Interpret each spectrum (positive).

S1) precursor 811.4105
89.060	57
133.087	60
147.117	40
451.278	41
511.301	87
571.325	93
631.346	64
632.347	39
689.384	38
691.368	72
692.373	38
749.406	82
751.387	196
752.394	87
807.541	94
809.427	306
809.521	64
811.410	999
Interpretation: Tentative composition C39H64NaO16+. A better scan would help confirm this. Confidence 0.80. RT = 388 s.
Annotated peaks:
  811.410 = C39H64NaO16+ precursor
  751.387 = C37H60NaO14+ (C2H4O2 lost)
  749.406 = C38H62NaO13+ (CH2O3 lost)
  631.346 = C33H52NaO10+ (C6H12O6 lost)
  571.325 = C31H48NaO8+
  511.301 = C29H44NaO6+
  147.117 = C11H15+
  89.060 = C4H9O2+

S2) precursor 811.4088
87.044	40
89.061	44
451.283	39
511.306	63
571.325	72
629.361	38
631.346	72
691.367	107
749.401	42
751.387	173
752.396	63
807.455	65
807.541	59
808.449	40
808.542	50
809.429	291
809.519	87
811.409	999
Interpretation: Tentative composition C41H63O16+. A better scan would help confirm this. RT = 388 s

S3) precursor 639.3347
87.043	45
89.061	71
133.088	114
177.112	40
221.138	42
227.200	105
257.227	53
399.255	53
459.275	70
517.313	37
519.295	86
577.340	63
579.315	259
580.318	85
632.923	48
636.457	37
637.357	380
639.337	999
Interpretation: Tentative composition C31H52NaO12+. A better scan would help confirm this. RT = 389 s

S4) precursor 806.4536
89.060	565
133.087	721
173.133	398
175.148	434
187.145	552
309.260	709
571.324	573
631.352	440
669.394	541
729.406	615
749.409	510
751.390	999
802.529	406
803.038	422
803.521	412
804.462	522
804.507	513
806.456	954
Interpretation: Tentative composition C39H68NO16+. A better scan would help confirm this. RT = 389 s

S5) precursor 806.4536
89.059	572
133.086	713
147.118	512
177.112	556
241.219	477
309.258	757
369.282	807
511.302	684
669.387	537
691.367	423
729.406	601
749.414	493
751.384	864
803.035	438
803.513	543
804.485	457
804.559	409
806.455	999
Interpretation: Tentative composition C39H68NO16+. A better scan would help confirm this. Confidence 0.78. RT = 389 s.
Annotated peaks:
  806.455 = C39H68NO16+ precursor
  749.414 = C36H63NO15+•
  729.406 = C37H61O14+ (C2H7NO2 lost)
  691.367 = C37H55O12+ (C2H13NO4 lost)
  309.258 = C23H33+
  89.059 = C4H9O2+

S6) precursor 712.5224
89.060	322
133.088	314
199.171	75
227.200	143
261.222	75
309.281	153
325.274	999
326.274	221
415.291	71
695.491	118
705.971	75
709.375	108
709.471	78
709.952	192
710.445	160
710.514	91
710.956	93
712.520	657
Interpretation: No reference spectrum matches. No formula scored well. Fragments with one fitting formula: 89.060 C4H9O2+. Commonly read as 89.060 (polyethylene glycol unit), though other structures fit. RT = 390 s

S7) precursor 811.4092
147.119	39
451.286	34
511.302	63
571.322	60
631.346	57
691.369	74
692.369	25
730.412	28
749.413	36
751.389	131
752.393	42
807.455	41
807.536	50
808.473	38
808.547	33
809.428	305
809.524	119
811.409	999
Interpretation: Tentative composition C39H64NaO16+. A better scan would help confirm this. RT = 390 s

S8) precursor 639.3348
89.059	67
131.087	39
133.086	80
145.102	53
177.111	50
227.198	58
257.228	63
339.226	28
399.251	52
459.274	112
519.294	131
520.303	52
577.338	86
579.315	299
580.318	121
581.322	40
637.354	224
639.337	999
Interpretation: Tentative composition C31H52NaO12+. A better scan would help confirm this. Confidence 0.79. RT = 390 s.
Annotated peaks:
  639.337 = C31H52NaO12+ precursor
  520.303 = C29H44O8+•
  459.274 = C25H40NaO6+ (C6H12O6 lost)
  399.251 = C23H36NaO4+
  145.102 = C11H13+
  89.059 = C4H9O2+

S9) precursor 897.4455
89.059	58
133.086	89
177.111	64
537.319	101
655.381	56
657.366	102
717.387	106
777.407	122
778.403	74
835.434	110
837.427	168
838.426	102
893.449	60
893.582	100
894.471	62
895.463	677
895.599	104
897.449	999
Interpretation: Tentative composition C43H70NaO18+. A better scan would help confirm this. RT = 390 s

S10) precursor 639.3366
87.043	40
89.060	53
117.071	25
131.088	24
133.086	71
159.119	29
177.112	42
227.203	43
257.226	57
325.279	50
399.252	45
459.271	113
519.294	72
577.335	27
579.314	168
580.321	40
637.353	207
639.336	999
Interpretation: Tentative composition C31H52NaO12+. A better scan would help confirm this. Confidence 0.78. RT = 391 s.
Annotated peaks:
  639.336 = C31H52NaO12+ precursor
  577.335 = C30H50NaO9+ (CH2O3 lost)
  459.271 = C25H40NaO6+ (C6H12O6 lost)
  399.252 = C23H36NaO4+
  257.226 = C19H29+
  89.060 = C4H9O2+
  87.043 = C4H7O2+
Candidates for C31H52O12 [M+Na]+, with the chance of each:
  CCCCCCCCCCCCCC(=O)OCC(O)CC1OC(COC(C)=O)C(OC(C)=O)C(OC(C)=O)C1OC(C)=O (7%)
  CCCCCC(C=CC1C(OC(C)=O)CC(OC2OC(CO)C(O)C(O)C2O)C1CCCCCCC(=O)OC)OC(C)=O (in silico) (3%)
  not listed (90%)

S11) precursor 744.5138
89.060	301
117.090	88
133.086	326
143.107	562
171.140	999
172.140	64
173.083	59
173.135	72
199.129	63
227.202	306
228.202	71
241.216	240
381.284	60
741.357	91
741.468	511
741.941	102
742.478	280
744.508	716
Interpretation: Ion formula C36H74NO14+; adduct and structure open. A better scan would help confirm this. RT = 391 s

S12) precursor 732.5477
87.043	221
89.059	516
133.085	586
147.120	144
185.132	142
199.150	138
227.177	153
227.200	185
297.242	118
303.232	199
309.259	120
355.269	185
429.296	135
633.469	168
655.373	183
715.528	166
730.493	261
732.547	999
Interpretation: Tentative composition C36H78NO13+. RT = 391 s

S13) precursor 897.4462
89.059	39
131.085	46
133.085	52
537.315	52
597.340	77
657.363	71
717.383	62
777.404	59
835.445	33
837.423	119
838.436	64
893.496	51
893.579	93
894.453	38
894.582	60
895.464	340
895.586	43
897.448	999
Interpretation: Tentative composition C43H70NaO18+. A better scan would help confirm this. Confidence 0.71. RT = 392 s.
Annotated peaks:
  897.448 = C43H70NaO18+ precursor
  838.436 = C43H66O16+•
  837.423 = C41H66NaO16+ (C2H4O2 lost)
  835.445 = C42H68NaO15+ (CH2O3 lost)
  717.383 = C37H58NaO12+ (C6H12O6 lost)
  597.340 = C33H50NaO8+
  537.315 = C31H46NaO6+
  131.085 = C10H11+
  89.059 = C4H9O2+

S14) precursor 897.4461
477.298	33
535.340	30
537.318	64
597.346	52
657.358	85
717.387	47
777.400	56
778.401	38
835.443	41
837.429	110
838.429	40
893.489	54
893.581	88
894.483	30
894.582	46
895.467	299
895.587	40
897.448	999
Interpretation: Tentative composition C43H70NaO18+. A better scan would help confirm this. Confidence 0.71. RT = 393 s.
Annotated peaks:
  897.448 = C43H70NaO18+ precursor
  837.429 = C43H65O16+ (H5NaO2 lost)
  835.443 = C42H68NaO15+ (CH2O3 lost)
  778.401 = C37H62O17+•
  657.358 = C35H54NaO10+
  537.318 = C31H46NaO6+
  535.340 = C32H48NaO5+

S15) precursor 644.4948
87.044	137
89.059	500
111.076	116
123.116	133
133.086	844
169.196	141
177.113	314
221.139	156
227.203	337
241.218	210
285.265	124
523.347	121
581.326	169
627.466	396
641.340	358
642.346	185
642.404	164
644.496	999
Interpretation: Likely CCCCCCCCCCCCOCCOCCOCCOCCOCCOCCOCCOCCOCCOCCO or a close isomer (C32H66O11, [M+NH4]+). RT = 393 s

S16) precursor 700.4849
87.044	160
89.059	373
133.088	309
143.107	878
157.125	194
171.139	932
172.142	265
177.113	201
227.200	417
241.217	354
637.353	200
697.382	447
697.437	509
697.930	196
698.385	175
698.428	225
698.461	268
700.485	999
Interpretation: Tentative composition C34H70NO13+. RT = 393 s

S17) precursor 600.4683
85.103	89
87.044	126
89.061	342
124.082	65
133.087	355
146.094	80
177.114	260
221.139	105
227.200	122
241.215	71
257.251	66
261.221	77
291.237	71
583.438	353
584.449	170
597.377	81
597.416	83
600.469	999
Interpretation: Ion formula C30H66NO10+; adduct and structure open. A better scan would help confirm this. RT = 394 s

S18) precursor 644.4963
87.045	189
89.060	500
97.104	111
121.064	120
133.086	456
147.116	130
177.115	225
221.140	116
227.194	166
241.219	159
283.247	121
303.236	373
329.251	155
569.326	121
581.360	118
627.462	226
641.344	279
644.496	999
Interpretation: Tentative composition C32H70NO11+. RT = 394 s

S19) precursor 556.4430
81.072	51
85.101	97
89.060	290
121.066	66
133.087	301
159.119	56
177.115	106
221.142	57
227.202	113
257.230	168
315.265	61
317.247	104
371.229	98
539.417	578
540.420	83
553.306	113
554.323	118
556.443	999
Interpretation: C28H62NO9+; most likely C28H58O9 as [M+NH4]+. No structure assigned. Likely class: Organooxygen compounds. Confidence 0.90. RT = 394 s.
Annotated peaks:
  556.443 = C28H62NO9+ precursor
  539.417 = C28H59O9+ (NH3 lost)
  371.229 = C16H35O9+ (C12H27N lost)
  121.066 = C8H9O+
  89.060 = C4H9O2+
  85.101 = C6H13+
Candidates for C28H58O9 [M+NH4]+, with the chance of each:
  Octaethylene glycol monododecyl ether, CCCCCCCCCCCCOCCOCCOCCOCCOCCOCCOCCOCCO (49%)
  not listed (51%)

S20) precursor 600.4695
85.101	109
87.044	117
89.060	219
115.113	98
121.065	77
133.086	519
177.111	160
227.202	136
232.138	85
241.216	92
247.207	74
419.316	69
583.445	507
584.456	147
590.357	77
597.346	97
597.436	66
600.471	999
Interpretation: Tentatively Polidocanol, CCCCCCCCCCCCOCCOCCOCCOCCOCCOCCOCCOCCOCCO or a related isomer (C30H62O10, [M+NH4]+). RT = 395 s

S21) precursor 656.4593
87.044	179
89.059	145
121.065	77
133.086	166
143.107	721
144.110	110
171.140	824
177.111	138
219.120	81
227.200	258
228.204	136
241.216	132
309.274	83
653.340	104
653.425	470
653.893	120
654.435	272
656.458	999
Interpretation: Ion formula C32H66NO12+; adduct and structure open. RT = 395 s

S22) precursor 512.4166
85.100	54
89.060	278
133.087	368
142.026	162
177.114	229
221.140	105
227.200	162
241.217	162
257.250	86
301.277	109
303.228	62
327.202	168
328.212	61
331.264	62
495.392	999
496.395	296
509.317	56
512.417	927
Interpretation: Tentative composition C26H58NO8+. A better scan would help confirm this. RT = 395 s

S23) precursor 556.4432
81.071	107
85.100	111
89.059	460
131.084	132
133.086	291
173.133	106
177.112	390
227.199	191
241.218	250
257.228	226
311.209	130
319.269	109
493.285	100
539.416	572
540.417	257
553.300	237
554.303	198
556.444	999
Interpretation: C28H62NO9+; most likely C28H58O9 as [M+NH4]+. No structure assigned. A better scan would help confirm this. Confidence 0.84. RT = 395 s.
Annotated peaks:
  556.444 = C28H62NO9+ precursor
  539.416 = C28H59O9+ (NH3 lost)
  227.199 = C14H27O2+
  173.133 = C13H17+
  89.059 = C4H9O2+
  85.100 = C6H13+
Candidates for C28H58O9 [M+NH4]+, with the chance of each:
  Octaethylene glycol monododecyl ether, CCCCCCCCCCCCOCCOCCOCCOCCOCCOCCOCCOCCO (40%)
  not listed (60%)

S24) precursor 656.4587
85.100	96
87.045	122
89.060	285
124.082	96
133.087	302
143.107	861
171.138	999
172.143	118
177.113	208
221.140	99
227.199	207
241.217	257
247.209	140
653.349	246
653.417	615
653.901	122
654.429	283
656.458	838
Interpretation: Tentatively CCCCCCCC(=O)OCCOCCOCCOCCOCCOCCOCCOCCOCCOC(=O)CCCCC or a related isomer (C32H62O12, [M+NH4]+). RT = 395 s

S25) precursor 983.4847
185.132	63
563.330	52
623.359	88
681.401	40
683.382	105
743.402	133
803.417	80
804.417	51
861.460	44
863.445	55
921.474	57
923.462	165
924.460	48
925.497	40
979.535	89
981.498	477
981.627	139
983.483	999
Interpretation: Tentative composition C47H76NaO20+. A better scan would help confirm this. RT = 396 s

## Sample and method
Source: Homo sapiens
Acquired on: maXis
Study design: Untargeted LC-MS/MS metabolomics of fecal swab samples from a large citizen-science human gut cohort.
Material: feces
Clinical group: unhealthy (not otherwise specified)
Extract: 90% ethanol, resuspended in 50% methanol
Title: AmericanGut3K dataset
Tags: Fecal
